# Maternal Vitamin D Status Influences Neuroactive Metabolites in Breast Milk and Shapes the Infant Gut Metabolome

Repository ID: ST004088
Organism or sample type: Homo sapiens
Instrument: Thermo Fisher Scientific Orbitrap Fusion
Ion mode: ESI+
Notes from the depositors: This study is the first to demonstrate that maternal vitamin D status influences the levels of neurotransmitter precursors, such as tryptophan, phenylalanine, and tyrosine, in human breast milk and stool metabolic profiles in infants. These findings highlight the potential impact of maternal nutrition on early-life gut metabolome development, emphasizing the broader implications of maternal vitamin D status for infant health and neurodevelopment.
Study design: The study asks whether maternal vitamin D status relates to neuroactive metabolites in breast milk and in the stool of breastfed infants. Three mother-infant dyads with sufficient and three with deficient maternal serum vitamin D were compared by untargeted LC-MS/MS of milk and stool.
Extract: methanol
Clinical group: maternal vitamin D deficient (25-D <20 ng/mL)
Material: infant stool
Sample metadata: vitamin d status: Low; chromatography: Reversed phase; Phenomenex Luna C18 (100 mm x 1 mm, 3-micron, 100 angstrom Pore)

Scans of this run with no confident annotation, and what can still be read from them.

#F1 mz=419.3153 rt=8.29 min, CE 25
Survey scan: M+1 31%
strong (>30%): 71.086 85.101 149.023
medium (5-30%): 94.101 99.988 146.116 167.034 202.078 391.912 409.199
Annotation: [M+H]+ of C26H42O4; probably Diisononyl phthalate, CC(C)CCCCCCOC(=O)c1ccccc1C(=O)OCCCCCCC(C)C or a near isomer. Estimated probability 0.82.
Ranked candidates for C26H42O4 [M+H]+: Diisononyl phthalate, CC(C)CCCCCCOC(=O)c1ccccc1C(=O)OCCCCCCC(C)C (0.21); Bis(3,5,5-trimethylhexyl) phthalate, CC(CCOC(=O)c1ccccc1C(=O)OCCC(C)CC(C)(C)C)CC(C)(C)C (0.09); bis(2,4-dimethylheptyl) benzene-1,2-dicarboxylate, CCCC(C)CC(C)COC(=O)c1ccccc1C(=O)OCC(C)CC(C)CCC (0.05); Dinonyl phthalate, CCCCCCCCCOC(=O)c1ccccc1C(=O)OCCCCCCCCC (0.04); not listed (0.61)
Annotated peaks: 71.086: C5H11+; 85.101: C6H13+; 149.023: C8H5O3+; 167.034: C8H7O4+

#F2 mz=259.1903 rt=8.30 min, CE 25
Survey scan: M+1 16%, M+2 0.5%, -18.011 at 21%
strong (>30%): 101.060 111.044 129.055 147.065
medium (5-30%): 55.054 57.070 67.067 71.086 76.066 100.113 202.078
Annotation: [M+H]+ of C14H26O4; probably Mono(2-ethylhexyl) adipate, CCCCC(CC)COC(=O)CCCCC(=O)O or a near isomer. Class: Fatty Acyls. Estimated probability 0.82.
Ranked candidates for C14H26O4 [M+H]+: Mono(2-ethylhexyl) adipate, CCCCC(CC)COC(=O)CCCCC(=O)O (0.20); Diisobutyl adipate, CC(C)COC(=O)CCCCC(=O)OCC(C)C (0.04); not listed (0.76)
Annotated peaks: 55.054: C4H7+; 57.070: C4H9+; 71.086: C5H11+; 101.060: C5H9O2+; 111.044: C6H7O2+; 129.055: C6H9O3+; 147.065: C6H11O4+

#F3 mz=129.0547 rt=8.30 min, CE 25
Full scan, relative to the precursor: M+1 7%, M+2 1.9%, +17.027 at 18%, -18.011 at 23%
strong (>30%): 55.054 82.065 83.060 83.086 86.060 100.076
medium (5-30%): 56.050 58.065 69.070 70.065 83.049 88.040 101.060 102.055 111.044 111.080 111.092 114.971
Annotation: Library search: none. No confident formula. Neutral losses: H2O to 111.044, CO to 101.060, CH2O2 to 83.049, C2H2O3 to 55.054. By mass alone: 111.044 C6H7O2+, 101.060 C5H9O2+, 88.040 C3H6NO2+, 83.060 C4H7N2+, 83.049 C5H7O+, 69.070 C5H9+, 56.050 C3H6N+, 55.054 C4H7+.

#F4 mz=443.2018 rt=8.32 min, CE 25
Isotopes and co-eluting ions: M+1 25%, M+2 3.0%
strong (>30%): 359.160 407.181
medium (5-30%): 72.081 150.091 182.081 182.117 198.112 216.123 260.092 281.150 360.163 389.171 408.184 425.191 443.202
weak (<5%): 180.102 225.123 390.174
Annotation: Tentative composition C20H31N2O9+. Estimated probability 0.53.
Annotated peaks: 72.081: C4H10N+; 150.091: C9H12NO+; 182.081: C9H12NO3+; 182.117: C10H16NO2+; 198.112: C10H16NO3+; 216.123: C10H18NO4+; 281.150: C14H21N2O4+; 359.160: C19H23N2O5+; 389.171: C20H25N2O6+; 407.181: C20H27N2O7+; 425.191: C20H29N2O8+; 443.202: precursor

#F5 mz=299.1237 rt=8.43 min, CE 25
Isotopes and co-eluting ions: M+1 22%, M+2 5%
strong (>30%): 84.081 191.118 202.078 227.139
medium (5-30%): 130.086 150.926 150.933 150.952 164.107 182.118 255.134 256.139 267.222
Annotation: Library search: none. Formula candidates: C13H19N2O6+, score 0.66. If right, neutral C13H18N2O6, [M+H]+. Assuming C13H19N2O6+: peaks explained: 255.134 C12H19N2O4+, 227.139 C11H19N2O3+, 191.118 C11H15N2O+, 182.118 C10H16NO2+, 164.107 C10H14NO+, 130.086 C6H12NO2+, 84.081 C5H10N+. Neutral losses: CO2 to 255.134.

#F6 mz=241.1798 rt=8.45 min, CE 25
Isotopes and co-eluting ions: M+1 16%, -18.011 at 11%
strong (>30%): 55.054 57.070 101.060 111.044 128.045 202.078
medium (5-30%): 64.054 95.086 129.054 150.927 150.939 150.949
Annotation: Tentative composition C14H25O3+. Estimated probability 0.71.
Annotated peaks: 55.054: C4H7+; 57.070: C4H9+; 95.086: C7H11+; 101.060: C5H9O2+; 111.044: C6H7O2+; 129.054: C6H9O3+

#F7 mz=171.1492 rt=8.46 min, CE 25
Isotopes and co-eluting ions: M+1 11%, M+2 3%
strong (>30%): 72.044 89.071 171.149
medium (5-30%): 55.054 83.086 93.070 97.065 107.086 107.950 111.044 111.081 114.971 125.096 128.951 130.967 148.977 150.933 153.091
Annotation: Tentative composition C9H19N2O+. Estimated probability 0.80.
Annotated peaks: 55.054: C4H7+; 72.044: C3H6NO+; 83.086: C6H11+; 89.071: C3H9N2O+; 93.070: C7H9+; 97.065: C6H9O+; 107.086: C8H11+; 111.081: C7H11O+; 125.096: C8H13O+; 171.149: precursor

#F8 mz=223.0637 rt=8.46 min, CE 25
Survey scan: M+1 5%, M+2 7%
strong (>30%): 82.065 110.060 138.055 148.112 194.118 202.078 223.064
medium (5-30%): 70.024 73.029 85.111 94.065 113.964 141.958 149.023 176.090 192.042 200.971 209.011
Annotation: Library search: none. No confident formula. By mass alone: 110.060 C6H8NO+, 94.065 C6H8N+, 82.065 C5H8N+, 73.029 C3H5O2+.

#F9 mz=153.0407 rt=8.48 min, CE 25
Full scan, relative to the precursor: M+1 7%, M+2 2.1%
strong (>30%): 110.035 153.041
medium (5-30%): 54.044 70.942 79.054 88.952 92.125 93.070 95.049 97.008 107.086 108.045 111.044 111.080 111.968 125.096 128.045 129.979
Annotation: Tentative composition C5H5N4O2+.

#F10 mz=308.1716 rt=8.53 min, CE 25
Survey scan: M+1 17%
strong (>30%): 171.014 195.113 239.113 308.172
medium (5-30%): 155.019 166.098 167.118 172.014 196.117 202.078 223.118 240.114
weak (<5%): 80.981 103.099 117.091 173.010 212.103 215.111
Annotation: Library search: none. No confident formula. By mass alone: 167.118 C9H15N2O+, 166.098 C8H12N3O+.

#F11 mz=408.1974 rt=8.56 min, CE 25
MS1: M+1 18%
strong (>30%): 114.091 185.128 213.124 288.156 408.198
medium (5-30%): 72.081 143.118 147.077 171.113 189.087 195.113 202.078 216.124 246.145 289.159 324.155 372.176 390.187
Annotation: Ion C16H30N3O9+, likely [M+H]+ of C16H29N3O9; structure open. Estimated probability 0.88.
Annotated peaks: 72.081: C4H10N+; 114.091: C6H12NO+; 143.118: C7H15N2O+; 147.077: C5H11N2O3+; 171.113: C8H15N2O2+; 185.128: C9H17N2O2+; 189.087: C7H13N2O4+; 195.113: C10H15N2O2+; 213.124: C10H17N2O3+; 216.124: C10H18NO4+; 246.145: C10H20N3O4+; 288.156: C12H22N3O5+; 324.155: C15H22N3O5+; 372.176: C16H26N3O7+; 390.187: C16H28N3O8+; 408.198: precursor

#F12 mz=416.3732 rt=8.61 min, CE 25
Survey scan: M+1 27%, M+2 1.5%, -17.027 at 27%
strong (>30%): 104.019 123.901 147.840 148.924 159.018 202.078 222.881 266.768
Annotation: Tentative composition C24H50NO4+. Much of the strong signal is not assigned to this ion.

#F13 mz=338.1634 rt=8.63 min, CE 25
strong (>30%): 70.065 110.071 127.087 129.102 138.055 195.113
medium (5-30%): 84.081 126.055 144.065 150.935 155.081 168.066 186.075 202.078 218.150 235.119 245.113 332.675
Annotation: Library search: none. No confident formula. By mass alone: 155.081 C7H11N2O2+, 144.065 C6H10NO3+, 138.055 C7H8NO2+, 129.102 C6H13N2O+, 127.087 C6H11N2O+, 126.055 C6H8NO2+, 110.071 C5H8N3+, 84.081 C5H10N+, 70.065 C4H8N+. Often a marker: 110.071 (histidine immonium), 84.081 (lysine or pipecolate immonium), 70.065 (proline immonium); isomers are possible. The spectrum may be mixed.

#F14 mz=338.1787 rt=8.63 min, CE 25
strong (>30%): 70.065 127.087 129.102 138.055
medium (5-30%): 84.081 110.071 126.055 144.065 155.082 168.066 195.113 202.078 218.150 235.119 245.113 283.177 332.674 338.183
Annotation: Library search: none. No confident formula. By mass alone: 168.066 C8H10NO3+, 155.082 C7H11N2O2+, 144.065 C6H10NO3+, 138.055 C7H8NO2+, 129.102 C6H13N2O+, 127.087 C6H11N2O+, 126.055 C6H8NO2+, 110.071 C5H8N3+, 84.081 C5H10N+, 70.065 C4H8N+. Often a marker: 110.071 (histidine immonium), 84.081 (lysine or pipecolate immonium), 70.065 (proline immonium); isomers are possible. The spectrum may be mixed.

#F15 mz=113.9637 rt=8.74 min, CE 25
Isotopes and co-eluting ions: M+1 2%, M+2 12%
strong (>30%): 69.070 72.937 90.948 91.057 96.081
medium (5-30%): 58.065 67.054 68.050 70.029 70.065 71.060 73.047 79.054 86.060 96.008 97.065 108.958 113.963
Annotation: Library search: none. No confident formula.

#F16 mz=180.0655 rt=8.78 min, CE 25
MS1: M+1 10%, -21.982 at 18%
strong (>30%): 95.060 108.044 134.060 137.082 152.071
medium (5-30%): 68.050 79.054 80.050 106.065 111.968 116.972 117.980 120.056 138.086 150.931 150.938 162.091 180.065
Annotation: Composition C9H10NO3+; not identified further. Estimated probability 1.00.
Ranked candidates: 2-[2-formyl-5-(hydroxymethyl)pyrrol-1-yl]propanoic acid, CC(C(=O)O)n1c(C=O)ccc1CO as [M+H-H2O]+ (in silico) (0.13); CC1C(=O)OCc2ccc(C=O)n21 as [M+H]+ (0.11); not listed (0.76)
Annotated peaks: 68.050: C4H6N+; 79.054: C6H7+; 80.050: C5H6N+; 106.065: C7H8N+; 108.044: C6H6NO+; 134.060: C8H8NO+; 152.071: C8H10NO2+; 180.065: precursor

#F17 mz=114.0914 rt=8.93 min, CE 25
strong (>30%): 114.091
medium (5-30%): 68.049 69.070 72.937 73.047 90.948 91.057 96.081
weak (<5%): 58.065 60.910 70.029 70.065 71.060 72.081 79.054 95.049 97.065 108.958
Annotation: Composition C6H12NO+; not identified further. Possibly formed in the source. The spectrum may be mixed.

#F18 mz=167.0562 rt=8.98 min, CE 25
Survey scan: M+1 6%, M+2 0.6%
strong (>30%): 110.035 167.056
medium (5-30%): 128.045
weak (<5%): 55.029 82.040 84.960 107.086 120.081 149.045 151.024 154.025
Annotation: Tentatively 1-Methylxanthine, Cn1c(=O)[nH]c2nc[nH]c2c1=O (C6H6N4O2, [M+H]+). Class: Imidazopyrimidines. Estimated probability 0.66.
Ranked candidates for C6H6N4O2 [M+H]+: 1-Methylxanthine, Cn1c(=O)[nH]c2nc[nH]c2c1=O (0.66); not listed (0.34)
Annotated peaks: 110.035: C4H4N3O+; 128.045: C4H6N3O2+; 167.056: precursor

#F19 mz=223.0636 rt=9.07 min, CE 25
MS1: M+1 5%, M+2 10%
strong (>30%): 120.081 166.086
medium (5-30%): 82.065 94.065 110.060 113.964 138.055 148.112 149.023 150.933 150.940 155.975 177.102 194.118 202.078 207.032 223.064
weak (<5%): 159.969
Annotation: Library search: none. No confident formula. By mass alone: 120.081 C8H10N+, 110.060 C6H8NO+, 94.065 C6H8N+, 82.065 C5H8N+. Often a marker: 120.081 (phenylalanine immonium); isomers are possible.

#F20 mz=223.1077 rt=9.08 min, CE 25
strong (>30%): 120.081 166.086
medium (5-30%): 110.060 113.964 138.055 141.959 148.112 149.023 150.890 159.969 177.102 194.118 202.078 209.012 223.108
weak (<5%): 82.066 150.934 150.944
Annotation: [M+H]+ of C11H14N2O3; probably Glycyl-phenylalanine, NCC(=O)NC(Cc1ccccc1)C(=O)O or a near isomer. Estimated probability 0.88. The spectrum may be mixed.
Ranked candidates for C11H14N2O3 [M+H]+: Glycyl-phenylalanine, NCC(=O)NC(Cc1ccccc1)C(=O)O (0.88); not listed (0.12)
Annotated peaks: 82.066: C5H8N+; 110.060: C6H8NO+; 120.081: C8H10N+; 138.055: C7H8NO2+; 148.112: C10H14N+; 149.023: C8H5O3+; 166.086: C9H12NO2+; 177.102: C10H13N2O+; 223.108: precursor

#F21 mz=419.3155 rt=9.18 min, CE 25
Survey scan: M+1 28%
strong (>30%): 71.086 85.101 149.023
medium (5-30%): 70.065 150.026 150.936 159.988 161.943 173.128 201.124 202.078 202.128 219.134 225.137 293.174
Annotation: [M+H]+ of C26H42O4; probably Diisononyl phthalate, CC(C)CCCCCCOC(=O)c1ccccc1C(=O)OCCCCCCC(C)C or a near isomer. Class: Benzene and substituted derivatives. Estimated probability 0.80.
Ranked candidates for C26H42O4 [M+H]+: Diisononyl phthalate, CC(C)CCCCCCOC(=O)c1ccccc1C(=O)OCCCCCCC(C)C (0.20); Bis(3,5,5-trimethylhexyl) phthalate, CC(CCOC(=O)c1ccccc1C(=O)OCCC(C)CC(C)(C)C)CC(C)(C)C (0.09); bis(2,4-dimethylheptyl) benzene-1,2-dicarboxylate, CCCC(C)CC(C)COC(=O)c1ccccc1C(=O)OCC(C)CC(C)CCC (0.05); Dinonyl phthalate, CCCCCCCCCOC(=O)c1ccccc1C(=O)OCCCCCCCCC (0.04); not listed (0.62)
Annotated peaks: 71.086: C5H11+; 85.101: C6H13+; 149.023: C8H5O3+; 293.174: C17H25O4+

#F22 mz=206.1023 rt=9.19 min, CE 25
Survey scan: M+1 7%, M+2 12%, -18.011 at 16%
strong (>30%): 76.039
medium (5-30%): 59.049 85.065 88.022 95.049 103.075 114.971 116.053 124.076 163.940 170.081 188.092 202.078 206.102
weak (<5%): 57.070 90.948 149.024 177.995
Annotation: Tentatively 2-[(2,4-dihydroxy-3,3-dimethylbutanoyl)amino]acetic acid, CC(C)(CO)C(O)C(=O)NCC(=O)O (C8H15NO5, [M+H]+). Class: Carboxylic acids and derivatives. Estimated probability 0.63.
Ranked candidates for C8H15NO5 [M+H]+: 2-[(2,4-dihydroxy-3,3-dimethylbutanoyl)amino]acetic acid, CC(C)(CO)C(O)C(=O)NCC(=O)O (0.63); not listed (0.37)
Annotated peaks: 57.070: C4H9+; 59.049: C3H7O+; 76.039: C2H6NO2+; 85.065: C5H9O+; 95.049: C6H7O+; 103.075: C5H11O2+; 124.076: C7H10NO+; 170.081: C8H12NO3+; 188.092: C8H14NO4+; 206.102: precursor

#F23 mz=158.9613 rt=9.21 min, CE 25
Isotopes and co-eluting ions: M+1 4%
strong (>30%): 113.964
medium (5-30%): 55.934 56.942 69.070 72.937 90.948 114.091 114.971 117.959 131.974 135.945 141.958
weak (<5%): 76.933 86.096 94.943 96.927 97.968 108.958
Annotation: Reads as inorganic or metal-containing ion. Estimated probability 0.80.

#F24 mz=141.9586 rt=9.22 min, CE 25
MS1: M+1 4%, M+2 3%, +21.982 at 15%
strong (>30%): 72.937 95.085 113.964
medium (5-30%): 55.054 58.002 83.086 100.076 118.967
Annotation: Reads as inorganic or metal-containing ion. This scan alone may not settle the call. Estimated probability 0.78.

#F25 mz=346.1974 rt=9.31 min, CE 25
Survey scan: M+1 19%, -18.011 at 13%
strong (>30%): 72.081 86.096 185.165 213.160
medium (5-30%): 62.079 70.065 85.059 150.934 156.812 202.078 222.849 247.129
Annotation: [M+H]+ of C15H27N3O6; a weak lead is Leu-Asp-Val, CC(C)CC(N)C(=O)NC(CC(=O)O)C(=O)NC(C(=O)O)C(C)C or something close to it. Class: Polypeptides. Estimated probability 0.51.
Annotated peaks: 70.065: C4H8N+; 72.081: C4H10N+; 86.096: C5H12N+; 185.165: C10H21N2O+; 213.160: C11H21N2O2+; 247.129: C10H19N2O5+
